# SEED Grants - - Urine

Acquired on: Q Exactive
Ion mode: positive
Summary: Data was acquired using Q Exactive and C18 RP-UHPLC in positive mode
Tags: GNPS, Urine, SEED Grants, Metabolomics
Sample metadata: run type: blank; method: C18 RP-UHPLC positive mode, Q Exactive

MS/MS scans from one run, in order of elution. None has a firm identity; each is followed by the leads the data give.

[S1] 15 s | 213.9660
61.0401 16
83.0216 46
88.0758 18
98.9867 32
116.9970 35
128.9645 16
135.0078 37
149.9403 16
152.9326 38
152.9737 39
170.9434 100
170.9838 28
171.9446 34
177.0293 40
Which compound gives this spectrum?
Formula: undetermined. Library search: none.

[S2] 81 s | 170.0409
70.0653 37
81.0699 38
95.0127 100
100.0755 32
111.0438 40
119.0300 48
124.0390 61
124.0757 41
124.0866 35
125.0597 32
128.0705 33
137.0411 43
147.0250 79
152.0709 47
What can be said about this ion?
By mass alone: 125.0597 C7H9O2+, 95.0127 C5H3O2+, 70.0653 C4H8N+. Possible markers: 70.0653 (proline immonium). Formula: undetermined. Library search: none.

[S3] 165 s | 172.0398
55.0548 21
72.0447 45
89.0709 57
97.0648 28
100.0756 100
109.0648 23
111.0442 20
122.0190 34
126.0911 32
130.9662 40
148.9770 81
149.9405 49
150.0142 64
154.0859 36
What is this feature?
By mass alone: 109.0648 C7H9O+, 97.0648 C6H9O+. Formula: undetermined. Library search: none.

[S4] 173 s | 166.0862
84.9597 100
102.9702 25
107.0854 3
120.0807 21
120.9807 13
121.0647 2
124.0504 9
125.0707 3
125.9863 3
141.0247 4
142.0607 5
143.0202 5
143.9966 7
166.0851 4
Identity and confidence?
Ion formula C9H12NO2+; adduct and structure open. Some main peaks are unassigned, so the spectrum may be mixed.

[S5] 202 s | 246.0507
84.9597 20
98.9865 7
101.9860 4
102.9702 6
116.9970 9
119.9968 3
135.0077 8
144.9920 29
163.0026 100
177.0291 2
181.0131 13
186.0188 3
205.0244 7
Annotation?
Tentative formulas, best first: C11H8N3O4+ (44% of fragment height). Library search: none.

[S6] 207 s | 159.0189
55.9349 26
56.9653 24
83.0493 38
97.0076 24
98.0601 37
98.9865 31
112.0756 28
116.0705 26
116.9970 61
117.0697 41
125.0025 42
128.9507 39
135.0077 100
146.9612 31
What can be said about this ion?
By mass alone: 83.0493 C5H7O+. Formula: undetermined. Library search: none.

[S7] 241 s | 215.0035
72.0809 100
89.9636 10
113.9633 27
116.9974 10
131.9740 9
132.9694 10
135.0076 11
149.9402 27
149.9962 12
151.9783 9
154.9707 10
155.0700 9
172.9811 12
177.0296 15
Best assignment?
Formula: undetermined. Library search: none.

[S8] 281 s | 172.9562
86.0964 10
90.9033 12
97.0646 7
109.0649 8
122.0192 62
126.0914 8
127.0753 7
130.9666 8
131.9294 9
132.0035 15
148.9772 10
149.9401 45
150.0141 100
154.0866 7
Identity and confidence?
Formula: undetermined. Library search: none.

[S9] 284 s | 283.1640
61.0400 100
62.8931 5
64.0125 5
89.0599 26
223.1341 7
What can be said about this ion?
By mass alone: 89.0599 C4H9O2+. Possible markers: 89.0599 (polyethylene glycol unit). Tentative formulas, best first: C14H23N2O4+ (68% of fragment height). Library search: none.

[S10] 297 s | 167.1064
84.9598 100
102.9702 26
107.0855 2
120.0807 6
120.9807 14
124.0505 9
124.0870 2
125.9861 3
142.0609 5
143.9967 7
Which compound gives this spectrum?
Tentative composition C10H15O2+. Some main peaks are unassigned, so the spectrum may be mixed.

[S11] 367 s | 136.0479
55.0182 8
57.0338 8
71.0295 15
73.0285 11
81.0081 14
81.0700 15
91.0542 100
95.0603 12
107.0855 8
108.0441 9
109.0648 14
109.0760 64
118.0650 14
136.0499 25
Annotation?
By mass alone: 81.0700 C6H9+, 73.0285 C3H5O2+, 57.0338 C3H5O+, 55.0182 C3H3O+. Formula: undetermined. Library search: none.

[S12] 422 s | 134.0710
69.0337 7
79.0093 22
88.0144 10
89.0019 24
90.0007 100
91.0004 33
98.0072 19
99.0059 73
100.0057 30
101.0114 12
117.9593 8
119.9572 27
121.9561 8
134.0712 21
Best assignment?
By mass alone: 69.0337 C4H5O+. Formula: undetermined. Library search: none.

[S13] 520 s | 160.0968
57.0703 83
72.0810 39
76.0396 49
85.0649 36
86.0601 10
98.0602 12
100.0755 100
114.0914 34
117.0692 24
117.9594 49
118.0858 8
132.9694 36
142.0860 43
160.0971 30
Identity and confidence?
Losses from the precursor: H2O to 142.0860, CH2O2 to 114.0914, C2H4O2 to 100.0755, C2H5NO2 to 85.0649. By mass alone: 142.0860 C7H12NO2+, 118.0858 C5H12NO2+, 114.0914 C6H12NO+, 100.0755 C5H10NO+, 98.0602 C5H8NO+, 86.0601 C4H8NO+, 85.0649 C5H9O+, 76.0396 C2H6NO2+, 72.0810 C4H10N+, 57.0703 C4H9+. Formula: undetermined. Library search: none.

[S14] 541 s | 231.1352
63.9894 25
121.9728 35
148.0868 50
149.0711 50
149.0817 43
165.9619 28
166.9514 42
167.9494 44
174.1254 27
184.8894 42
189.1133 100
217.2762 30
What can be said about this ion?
Tentative composition C11H15N6+. Another ion of the same compound would help confirm this.

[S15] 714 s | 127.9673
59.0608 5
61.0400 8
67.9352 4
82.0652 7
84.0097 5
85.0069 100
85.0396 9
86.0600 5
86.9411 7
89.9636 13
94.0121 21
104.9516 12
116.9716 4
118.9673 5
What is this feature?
Formula: undetermined. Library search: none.

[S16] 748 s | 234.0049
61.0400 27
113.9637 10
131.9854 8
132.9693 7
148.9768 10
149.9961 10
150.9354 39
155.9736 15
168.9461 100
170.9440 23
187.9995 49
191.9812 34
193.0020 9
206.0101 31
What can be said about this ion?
Likely inorganic or metal-containing ion. Estimated probability 0.80.
